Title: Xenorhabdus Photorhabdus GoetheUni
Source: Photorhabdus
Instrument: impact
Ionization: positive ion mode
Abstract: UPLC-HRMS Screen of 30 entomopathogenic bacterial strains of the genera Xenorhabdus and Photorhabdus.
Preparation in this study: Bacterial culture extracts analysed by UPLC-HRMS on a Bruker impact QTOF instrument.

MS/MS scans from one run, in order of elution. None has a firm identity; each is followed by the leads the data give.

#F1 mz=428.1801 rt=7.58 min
98.059|0.05 <C5H8NO+>
98.095|0.09 <C6H12N+>
115.085|0.05 <C5H11N2O+>
115.121|0.11 <C6H15N2+>
121.028|0.38 <C7H5O2+>
122.029|0.04
137.022|0.36 <C7H5O3+>
138.028|0.03
155.117|0.04 <C8H15N2O+>
172.146|0.15
185.078|0.12
186.082|0.04
192.065|0.15 <C10H10NO3+>
192.102|0.14
194.047|0.04
194.082|0.03
209.128|0.27 <C11H17N2O2+>
210.131|0.03
219.077|0.03
220.061|0.03
235.106|0.08 <C12H15N2O3+ loss of C10H11NO3>
235.143|0.06 <C13H19N2O2+ loss of C9H7NO4>
290.150|0.08
291.134|0.06
292.165|0.06
308.160|1.00
309.163|0.13
428.182|0.64 <C22H26N3O6+ precursor>
What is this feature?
Ion C22H26N3O6+, likely [M+H]+ of C22H25N3O6; structure open. Likely class: Benzene and substituted derivatives. (p = 0.80).
Chance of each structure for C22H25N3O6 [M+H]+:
  CC1OC(c2cccc(O)c2O)=NC1C(=O)NCCCCNC(=O)c1ccccc1O (in silico), p=20%
  something else, p=80%

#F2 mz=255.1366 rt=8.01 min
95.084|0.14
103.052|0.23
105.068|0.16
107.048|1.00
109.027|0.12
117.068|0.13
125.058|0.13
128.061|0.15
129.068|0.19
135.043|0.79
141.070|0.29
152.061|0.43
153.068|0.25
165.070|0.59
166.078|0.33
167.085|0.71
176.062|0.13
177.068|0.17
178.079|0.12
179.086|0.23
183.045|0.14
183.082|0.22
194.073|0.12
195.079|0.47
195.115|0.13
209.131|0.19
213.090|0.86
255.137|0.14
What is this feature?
Likely calcium adduct ion: CaC14H24Na+. (p = 0.52)

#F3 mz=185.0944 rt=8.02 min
97.965|0.10
100.931|0.27
101.948|0.11
115.053|1.00 <C9H7+ loss of C4H6O>
116.058|0.14
118.941|0.31
126.042|0.11
126.965|0.19
127.052|0.28 <C10H7+ loss of C3H6O>
128.060|0.59
128.937|0.31
129.069|0.36 <C10H9+ loss of C3H4O>
130.076|0.08
141.070|0.26 <C11H9+ loss of C2H4O>
142.074|0.10
143.083|0.07 <C11H11+ loss of C2H2O>
144.054|0.15
151.053|0.10 <C12H7+ loss of CH6O>
152.061|0.32
153.068|0.75 <C12H9+ loss of CH4O>
154.075|0.32
155.060|0.27
155.085|0.56 <C12H11+ loss of CH2O>
156.088|0.19
164.078|0.07
165.070|0.57
181.066|0.08
183.088|0.16
What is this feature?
Ion formula probably C13H13O+. (p = 0.76)

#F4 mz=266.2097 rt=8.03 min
95.061|0.03
95.084|0.03 <C7H11+ loss of C9H17NO2>
97.065|0.03 <C6H9O+ loss of C10H19NO>
109.105|0.04
111.076|0.03
117.056|0.04
122.058|0.11 <C7H8NO+ loss of C9H20O>
124.112|0.05 <C8H14N+ loss of C8H14O2>
128.952|0.02
129.066|0.03
134.975|0.02
137.044|0.03
137.098|0.03
138.054|0.27 <C7H8NO2+ loss of C9H20>
139.061|0.09
140.064|0.04
151.066|0.03
180.103|0.16
182.114|0.04 <C10H16NO2+ loss of C6H12>
206.989|0.03
211.148|0.03
223.156|0.08
224.165|0.03
230.190|0.06 <C16H24N+ loss of 2 H2O>
234.224|0.05
235.204|0.03
252.233|0.04
266.211|1.00 <C16H28NO2+ precursor>
What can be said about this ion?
Ion formula probably C16H28NO2+. (p = 0.57)

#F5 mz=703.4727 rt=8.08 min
102.066|0.35 <C3H8N3O+>
107.964|0.24
109.075|0.22 <C6H9N2+>
124.079|0.17
129.091|0.14 <C7H13O2+>
133.085|0.82
136.075|0.15 <C8H10NO+>
146.092|0.28 <C5H12N3O2+>
177.113|0.41
185.166|0.38
199.179|0.18 <C11H23N2O+>
213.161|1.00 <C16H21+>
214.163|0.22
221.137|0.20
227.176|0.24 <C17H23+>
279.168|0.17 <C15H23N2O3+>
312.225|0.63 <C16H30N3O3+>
313.230|0.14
326.244|0.18
376.187|0.17
392.254|0.28
397.314|0.20
412.334|0.14 <C24H46NO4+>
425.311|0.68
426.314|0.18
538.396|0.30
539.405|0.18
703.474|0.41 <C37H63N6O7+ precursor>
Annotation?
Ion formula probably C37H63N6O7+. (p = 0.58).
Chance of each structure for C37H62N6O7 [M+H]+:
  CCC(C)C(NC(=O)C(N)C(C)C)C(=O)NC(CC(C)C)C(=O)NC(C(=O)NC(CC(C)C)C(=O)NC(Cc1ccccc1)C(=O)O)C(C)C, p=38%
  something else, p=62%

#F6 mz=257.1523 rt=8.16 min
99.079|0.03
103.053|0.03
105.068|0.09 <C8H9+ loss of C9H12O2>
109.063|0.03
111.042|0.46 <C6H7O2+ loss of C11H14>
112.046|0.03
113.058|0.07 <C6H9O2+ loss of C11H12>
115.053|0.56 <C9H7+ loss of C8H14O2>
116.057|0.06
117.068|1.00 <C9H9+ loss of C8H12O2>
118.072|0.11
125.058|0.04
127.074|0.06 <C7H11O2+ loss of C10H10>
128.061|0.11
129.068|0.17 <C10H9+ loss of C7H12O2>
131.084|0.07 <C10H11+ loss of C7H10O2>
133.064|0.04
141.069|0.06 <C11H9+ loss of C6H12O2>
153.068|0.04
153.090|0.05 <C9H13O2+ loss of C8H8>
155.059|0.04
155.085|0.07 <C12H11+ loss of C5H10O2>
157.064|0.12 <C11H9O+ loss of C6H12O>
167.085|0.03
169.101|0.05 <C13H13+ loss of C4H8O2>
171.080|0.09 <C12H11O+ loss of C5H10O>
179.085|0.03
257.153|0.55 <C17H21O2+ precursor>
Identity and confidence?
Ion formula probably C17H21O2+. Another ion of the same compound would help confirm this. (p = 0.68)

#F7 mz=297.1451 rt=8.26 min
95.083|0.22 <C7H11+>
97.063|0.37 <C6H9O+>
97.100|0.18 <C7H13+>
99.077|0.36
106.077|0.15
107.046|0.12 <C7H7O+ loss of C12H14O2>
109.101|0.14 <C8H13+ loss of C11H8O3>
111.043|0.21 <C6H7O2+ loss of C13H14O>
115.053|0.20 <C9H7+ loss of C10H14O3>
116.054|0.13
129.068|0.31 <C10H9+ loss of C9H12O3>
132.049|0.13
133.084|0.14
137.095|0.13 <C9H13O+ loss of C10H8O2>
142.074|0.19
145.099|0.25 <C11H13+ loss of C8H8O3>
148.124|0.12
152.086|0.13
155.083|0.17 <C12H11+ loss of C7H10O3>
157.065|0.15 <C11H9O+ loss of C8H12O2>
157.086|0.20 <C8H13O3+ loss of C11H8>
169.104|0.16
171.082|0.14
175.071|0.15
197.092|0.14 <C14H13O+ loss of C5H8O2>
198.053|0.16
257.153|1.00
258.156|0.45
Best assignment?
Ion formula probably C19H21O3+. The call may need more than this one scan. (p = 0.64)

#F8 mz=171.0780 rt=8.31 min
95.047|0.05 <C6H7O+ loss of C6H4>
95.084|0.03
97.965|0.05
102.043|0.03
103.054|0.05 <C8H7+ loss of C4H4O>
103.978|0.05
113.084|0.05
115.051|0.17
115.950|0.05
116.062|0.04
127.050|0.04
128.061|0.25
129.068|0.03
139.051|0.04
141.070|0.16 <C11H9+ loss of CH2O>
142.073|0.04
143.081|0.04
144.079|0.04
151.052|0.08
152.061|1.00
152.171|0.04
153.068|0.67 <C12H9+ loss of H2O>
154.075|0.18
155.057|0.03
156.090|0.03
167.086|0.03
168.090|0.04
171.082|0.05
Best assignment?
Ion formula probably C12H11O+. The call may need more than this one scan. (p = 0.58)

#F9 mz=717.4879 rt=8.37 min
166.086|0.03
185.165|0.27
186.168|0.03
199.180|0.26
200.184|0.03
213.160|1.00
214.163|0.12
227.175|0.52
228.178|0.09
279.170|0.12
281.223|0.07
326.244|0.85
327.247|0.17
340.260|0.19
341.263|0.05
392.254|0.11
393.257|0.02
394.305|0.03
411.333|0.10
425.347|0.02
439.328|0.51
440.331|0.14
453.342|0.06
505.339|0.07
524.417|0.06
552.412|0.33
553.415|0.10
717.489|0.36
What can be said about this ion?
Formula: undetermined. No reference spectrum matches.

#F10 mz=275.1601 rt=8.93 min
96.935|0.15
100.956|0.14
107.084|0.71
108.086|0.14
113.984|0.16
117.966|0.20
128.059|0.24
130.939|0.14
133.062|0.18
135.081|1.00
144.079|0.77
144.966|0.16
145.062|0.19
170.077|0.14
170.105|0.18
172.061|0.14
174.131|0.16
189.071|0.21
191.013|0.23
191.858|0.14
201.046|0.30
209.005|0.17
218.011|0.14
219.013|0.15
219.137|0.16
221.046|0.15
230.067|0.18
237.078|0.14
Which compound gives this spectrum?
Composition C15H24NaO3+; not identified further. Another ion of the same compound would help confirm this. Much of the strong signal is not assigned to this ion.

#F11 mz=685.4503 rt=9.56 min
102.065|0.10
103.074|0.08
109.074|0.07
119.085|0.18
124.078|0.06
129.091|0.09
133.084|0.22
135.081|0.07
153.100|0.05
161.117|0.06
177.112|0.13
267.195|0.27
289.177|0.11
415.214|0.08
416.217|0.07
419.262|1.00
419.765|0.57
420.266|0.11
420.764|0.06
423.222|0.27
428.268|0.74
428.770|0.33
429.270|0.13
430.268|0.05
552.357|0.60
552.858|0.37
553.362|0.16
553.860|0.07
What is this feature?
Ranked ion formulas (unconfirmed): C37H65O11+ (73% of fragment height). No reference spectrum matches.

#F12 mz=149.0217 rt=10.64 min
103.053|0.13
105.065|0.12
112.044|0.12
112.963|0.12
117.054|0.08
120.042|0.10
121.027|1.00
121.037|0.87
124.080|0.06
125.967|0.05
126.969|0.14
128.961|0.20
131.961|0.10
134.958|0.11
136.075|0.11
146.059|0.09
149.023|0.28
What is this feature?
Composition C8H5O3+; not identified further. This scan alone may not settle the call. Much of the strong signal is not assigned to this ion.

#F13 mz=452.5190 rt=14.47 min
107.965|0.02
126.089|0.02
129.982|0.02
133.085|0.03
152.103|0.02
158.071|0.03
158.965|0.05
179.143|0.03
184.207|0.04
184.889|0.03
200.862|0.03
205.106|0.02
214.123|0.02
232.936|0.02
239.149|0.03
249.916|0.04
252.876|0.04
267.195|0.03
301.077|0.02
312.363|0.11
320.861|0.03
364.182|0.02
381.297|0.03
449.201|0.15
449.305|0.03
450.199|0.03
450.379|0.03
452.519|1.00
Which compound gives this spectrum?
Ion formula probably C31H66N+. This scan alone may not settle the call.
